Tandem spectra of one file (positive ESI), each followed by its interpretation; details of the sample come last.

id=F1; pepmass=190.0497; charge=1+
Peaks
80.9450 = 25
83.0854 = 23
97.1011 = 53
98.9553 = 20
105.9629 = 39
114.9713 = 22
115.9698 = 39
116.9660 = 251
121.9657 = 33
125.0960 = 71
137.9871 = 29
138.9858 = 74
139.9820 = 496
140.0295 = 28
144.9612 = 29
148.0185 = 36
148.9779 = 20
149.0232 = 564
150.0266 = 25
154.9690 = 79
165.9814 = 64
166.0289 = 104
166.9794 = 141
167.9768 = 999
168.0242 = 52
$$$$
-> Ion formula probably C10H8NO3+. This ion alone may not settle the call. Some main peaks are unassigned, so the spectrum may be mixed. Elutes at 143 s.

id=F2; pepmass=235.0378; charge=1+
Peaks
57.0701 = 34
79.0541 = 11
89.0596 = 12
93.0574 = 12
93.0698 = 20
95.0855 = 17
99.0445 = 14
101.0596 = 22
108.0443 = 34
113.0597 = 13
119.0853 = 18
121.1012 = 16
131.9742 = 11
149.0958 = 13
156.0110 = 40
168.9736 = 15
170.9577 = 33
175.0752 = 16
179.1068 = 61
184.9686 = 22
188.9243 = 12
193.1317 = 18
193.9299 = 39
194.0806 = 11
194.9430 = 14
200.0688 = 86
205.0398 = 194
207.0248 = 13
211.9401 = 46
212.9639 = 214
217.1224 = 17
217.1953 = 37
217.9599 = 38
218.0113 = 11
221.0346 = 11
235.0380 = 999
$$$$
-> Ion formula probably C10H8ClN4O+. This spectrum alone may not be enough to confirm it. Elutes at 180 s.

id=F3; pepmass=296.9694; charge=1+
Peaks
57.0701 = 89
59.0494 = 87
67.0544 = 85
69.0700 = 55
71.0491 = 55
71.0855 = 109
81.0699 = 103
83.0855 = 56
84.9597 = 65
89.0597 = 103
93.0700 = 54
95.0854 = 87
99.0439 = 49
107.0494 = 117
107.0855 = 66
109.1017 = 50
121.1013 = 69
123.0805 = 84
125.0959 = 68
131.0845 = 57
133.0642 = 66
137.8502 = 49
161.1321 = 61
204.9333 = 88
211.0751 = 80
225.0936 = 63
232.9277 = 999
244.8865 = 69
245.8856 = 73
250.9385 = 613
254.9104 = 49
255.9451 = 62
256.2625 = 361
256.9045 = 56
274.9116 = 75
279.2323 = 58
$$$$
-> Likely inorganic or metal-containing ion. A better scan would help confirm this. Elutes at 117 s.

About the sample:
Mass spectrometer: Q Exactive
Preparation in this study: Cotton swabs moistened with 50% ethanol; extracted in ethanol-water (1:1); C18 reverse phase LC, positive ESI, Q Exactive Plus; sulfadimethoxine internal standard.
Sample: method: C18 positive ESI Q Exactive Plus; run type: standard
Dataset: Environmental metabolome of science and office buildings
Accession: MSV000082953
